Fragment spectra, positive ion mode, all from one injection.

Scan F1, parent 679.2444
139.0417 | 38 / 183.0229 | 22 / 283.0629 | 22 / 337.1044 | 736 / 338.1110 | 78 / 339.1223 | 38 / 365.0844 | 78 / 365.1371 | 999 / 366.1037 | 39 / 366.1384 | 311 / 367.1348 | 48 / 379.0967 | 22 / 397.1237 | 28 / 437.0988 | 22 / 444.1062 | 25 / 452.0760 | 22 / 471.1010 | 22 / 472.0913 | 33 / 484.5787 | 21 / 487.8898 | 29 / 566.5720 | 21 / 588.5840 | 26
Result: Ion formula probably C35H35N8O5S+. A better scan would help confirm this. Estimated probability 0.74. Eluted at 1.5 min.
Structure candidates for C35H34N8O5S [M+H]+, most likely first: [C-]#[N+]C(=Cc1cc2c(s1)-c1ccc(N(C)CCOC(=O)NCc3ccc(COc4nc(N)nc5nc[nH]c45)cc3)cc1C2(C)C)C(=O)OC (0.19); COC(=O)C(C#N)=Cc1cc2c(s1)-c1ccc(N(C)CCOC(=O)NCc3ccc(COc4nc(N)nc5nc[nH]c45)cc3)cc1C2(C)C (0.07); something else (0.74)

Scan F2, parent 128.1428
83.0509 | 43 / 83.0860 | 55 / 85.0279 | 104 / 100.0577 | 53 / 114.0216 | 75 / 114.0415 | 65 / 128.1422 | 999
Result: Ion formula probably C8H18N+. Eluted at 0.6 min.

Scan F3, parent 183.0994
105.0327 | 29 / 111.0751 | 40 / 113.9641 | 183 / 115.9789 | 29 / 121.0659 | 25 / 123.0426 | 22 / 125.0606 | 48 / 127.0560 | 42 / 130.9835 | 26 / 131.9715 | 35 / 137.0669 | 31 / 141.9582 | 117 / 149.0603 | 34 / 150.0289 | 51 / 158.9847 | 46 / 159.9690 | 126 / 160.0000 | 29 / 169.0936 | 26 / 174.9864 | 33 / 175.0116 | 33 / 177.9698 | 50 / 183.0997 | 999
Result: Likely inorganic or metal-containing ion. A better scan would help confirm this. Estimated probability 0.76. Eluted at 0.9 min.

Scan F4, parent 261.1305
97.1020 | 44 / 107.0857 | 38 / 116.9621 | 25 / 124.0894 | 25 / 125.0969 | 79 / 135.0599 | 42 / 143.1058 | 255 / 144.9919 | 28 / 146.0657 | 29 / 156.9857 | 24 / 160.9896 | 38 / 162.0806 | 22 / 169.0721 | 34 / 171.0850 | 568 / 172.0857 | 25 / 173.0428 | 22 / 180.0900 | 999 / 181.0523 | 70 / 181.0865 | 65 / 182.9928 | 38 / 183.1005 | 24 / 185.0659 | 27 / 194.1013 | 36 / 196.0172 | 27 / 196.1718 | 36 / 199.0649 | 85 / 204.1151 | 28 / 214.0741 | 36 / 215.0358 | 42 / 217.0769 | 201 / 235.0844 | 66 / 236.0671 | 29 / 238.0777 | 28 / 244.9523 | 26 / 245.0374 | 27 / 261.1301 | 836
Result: Ion formula probably C10H22NaO6+. Another ion of the same compound would help confirm this. Eluted at 1.0 min.

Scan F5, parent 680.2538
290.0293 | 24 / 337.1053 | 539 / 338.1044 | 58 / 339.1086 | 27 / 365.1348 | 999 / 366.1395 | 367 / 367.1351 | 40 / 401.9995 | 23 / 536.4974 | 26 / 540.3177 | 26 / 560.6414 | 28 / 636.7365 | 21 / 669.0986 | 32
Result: Ranked ion formulas (unconfirmed): C32H42NO15+ (70% of fragment height). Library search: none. Eluted at 1.3 min.

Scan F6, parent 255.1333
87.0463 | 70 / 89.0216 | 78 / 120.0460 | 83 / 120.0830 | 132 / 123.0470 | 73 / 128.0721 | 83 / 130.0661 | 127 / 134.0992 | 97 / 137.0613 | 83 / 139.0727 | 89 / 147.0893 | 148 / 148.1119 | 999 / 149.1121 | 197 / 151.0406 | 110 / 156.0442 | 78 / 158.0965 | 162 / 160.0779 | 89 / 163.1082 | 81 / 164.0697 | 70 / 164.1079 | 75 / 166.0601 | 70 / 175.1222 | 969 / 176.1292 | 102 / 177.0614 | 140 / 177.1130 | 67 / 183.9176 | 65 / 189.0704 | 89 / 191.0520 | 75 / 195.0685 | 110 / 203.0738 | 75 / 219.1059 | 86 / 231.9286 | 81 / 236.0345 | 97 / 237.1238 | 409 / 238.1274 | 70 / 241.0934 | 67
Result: C12H19N2O4+; most likely C12H18N2O4 as [M+H]+. No structure assigned. Estimated probability 0.83. Eluted at 0.7 min.
Peak assignments: 130.0661 C9H8N+ (C3H11NO4 lost); 148.1119 C10H14N+ (C2H5NO4 lost); 156.0442 C10H6NO+ (C2H13NO3 lost); 158.0965 C11H12N+ (CH7NO4 lost); 163.1082 C6H15N2O3+ (C6H4O lost); 164.0697 C9H10NO2+ (C3H9NO2 lost); 164.1079 C10H14NO+ (C2H5NO3 lost); 175.1222 C11H15N2+ (CH4O4 lost); 177.1130 C8H17O4+ (C4H2N2 lost); 237.1238 C12H17N2O3+ (H2O lost)
Structure candidates for C12H18N2O4 [M+H]+, most likely first: pyrraline, NC(CCCCn1c(C=O)ccc1CO)C(=O)O (0.30); something else (0.70)

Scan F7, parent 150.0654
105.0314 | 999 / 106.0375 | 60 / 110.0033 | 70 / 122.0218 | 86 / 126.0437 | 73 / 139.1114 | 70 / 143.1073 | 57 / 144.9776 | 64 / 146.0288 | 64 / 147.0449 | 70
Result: Ion formula C7H8N3O+; adduct and structure open. A better scan would help confirm this. Estimated probability 0.96. Eluted at 1.4 min.
Peak assignments: 105.0314 C5H3N3+•
Structure candidates for C7H7N3O [M+H]+, most likely first: N-diazenylbenzamide, N=NNC(=O)c1ccccc1 (0.16); something else (0.84)

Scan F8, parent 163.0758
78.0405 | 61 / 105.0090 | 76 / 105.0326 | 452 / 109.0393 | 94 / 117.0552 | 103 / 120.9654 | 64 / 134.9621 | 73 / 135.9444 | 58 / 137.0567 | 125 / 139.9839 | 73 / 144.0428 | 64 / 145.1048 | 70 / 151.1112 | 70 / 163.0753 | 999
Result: Ion formula probably C10H11O2+. A better scan would help confirm this. Eluted at 1.1 min.

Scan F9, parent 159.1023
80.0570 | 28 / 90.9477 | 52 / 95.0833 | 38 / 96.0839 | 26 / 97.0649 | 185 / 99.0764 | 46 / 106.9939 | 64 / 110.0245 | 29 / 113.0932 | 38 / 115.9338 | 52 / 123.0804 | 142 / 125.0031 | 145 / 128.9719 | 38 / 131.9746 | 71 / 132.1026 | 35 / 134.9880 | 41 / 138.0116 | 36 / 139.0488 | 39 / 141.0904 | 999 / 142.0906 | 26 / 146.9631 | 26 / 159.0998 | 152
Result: C8H15O3+; most likely C8H14O3 as [M+H]+. No structure assigned. A better scan would help confirm this. Estimated probability 0.92. Eluted at 1.1 min.
Peak assignments: 97.0649 C6H9O+ (C2H6O2 lost); 123.0804 C8H11O+ (2 H2O lost); 141.0904 C8H13O2+ (H2O lost); 159.0998 precursor

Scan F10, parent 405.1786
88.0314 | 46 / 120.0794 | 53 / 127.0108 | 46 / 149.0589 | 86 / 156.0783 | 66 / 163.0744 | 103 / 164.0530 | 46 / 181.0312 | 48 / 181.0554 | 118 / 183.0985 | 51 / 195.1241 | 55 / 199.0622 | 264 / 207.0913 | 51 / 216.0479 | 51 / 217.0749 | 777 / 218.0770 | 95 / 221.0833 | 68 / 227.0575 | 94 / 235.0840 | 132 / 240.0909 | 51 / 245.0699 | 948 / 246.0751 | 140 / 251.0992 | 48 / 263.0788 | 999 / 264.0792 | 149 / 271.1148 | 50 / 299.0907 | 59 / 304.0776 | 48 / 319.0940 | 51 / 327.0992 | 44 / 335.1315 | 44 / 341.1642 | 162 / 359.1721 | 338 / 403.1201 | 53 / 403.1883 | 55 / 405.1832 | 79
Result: Ion formula probably C24H25N2O4+. A better scan would help confirm this. Estimated probability 0.64. Eluted at 0.9 min.
Peak assignments: 149.0589 C9H9O2+; 199.0622 C12H9NO2+•; 207.0913 C14H11N2+ (C10H14O4 lost); 217.0749 C15H9N2+ (C9H16O4 lost); 235.0840 C12H13NO4+•; 245.0699 C16H9N2O+ (C8H16O3 lost); 341.1642 C23H21N2O+ (CH2O2 + H2O lost); 405.1832 precursor

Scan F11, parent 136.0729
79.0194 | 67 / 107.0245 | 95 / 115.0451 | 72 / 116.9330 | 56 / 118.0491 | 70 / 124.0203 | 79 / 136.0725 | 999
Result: Ion formula probably C6H11NNaO+. A better scan would help confirm this. Eluted at 1.0 min.

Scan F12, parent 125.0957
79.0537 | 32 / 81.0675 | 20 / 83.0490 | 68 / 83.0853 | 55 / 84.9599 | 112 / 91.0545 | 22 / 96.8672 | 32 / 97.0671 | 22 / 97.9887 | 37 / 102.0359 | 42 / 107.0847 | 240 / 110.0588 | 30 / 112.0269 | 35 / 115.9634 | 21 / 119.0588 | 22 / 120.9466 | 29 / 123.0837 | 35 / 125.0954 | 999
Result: C8H13O+; most likely C8H12O as [M+H]+. No structure assigned. A better scan would help confirm this. Estimated probability 0.84. Eluted at 0.9 min.
Peak assignments: 79.0537 C6H7+ (C2H6O lost); 83.0490 C5H7O+ (C3H6 lost); 83.0853 C6H11+ (C2H2O lost); 91.0545 C7H7+ (CH6O lost); 107.0847 C8H11+ (H2O lost); 125.0954 precursor

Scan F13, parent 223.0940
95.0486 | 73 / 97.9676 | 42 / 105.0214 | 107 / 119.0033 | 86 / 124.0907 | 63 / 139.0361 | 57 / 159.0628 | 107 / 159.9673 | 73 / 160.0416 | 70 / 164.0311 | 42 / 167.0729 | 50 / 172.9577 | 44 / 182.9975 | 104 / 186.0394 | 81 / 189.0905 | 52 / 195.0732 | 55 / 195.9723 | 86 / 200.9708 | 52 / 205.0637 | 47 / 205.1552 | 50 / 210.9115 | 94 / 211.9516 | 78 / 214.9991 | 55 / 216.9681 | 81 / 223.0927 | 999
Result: Ion formula probably C10H16NaO4+. A better scan would help confirm this. Eluted at 1.4 min.

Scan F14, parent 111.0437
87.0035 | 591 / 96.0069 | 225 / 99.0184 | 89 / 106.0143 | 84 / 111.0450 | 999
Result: C6H7O2+; most likely C6H6O2 as [M+H]+. No structure assigned. Eluted at 0.7 min.

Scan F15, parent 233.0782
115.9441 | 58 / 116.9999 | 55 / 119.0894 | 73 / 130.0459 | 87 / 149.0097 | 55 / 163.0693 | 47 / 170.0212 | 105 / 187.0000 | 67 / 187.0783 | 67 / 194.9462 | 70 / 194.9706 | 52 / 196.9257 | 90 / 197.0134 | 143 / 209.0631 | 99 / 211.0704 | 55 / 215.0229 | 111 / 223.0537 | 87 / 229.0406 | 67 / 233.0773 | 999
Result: Ion formula C11H14NaO4+; adduct and structure open. Another ion of the same compound would help confirm this. Eluted at 1.4 min.

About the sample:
Organism or sample type: Homo sapiens
Acquired on: maXis
This injection: material: feces
Dataset: Danone fermentation study
Repository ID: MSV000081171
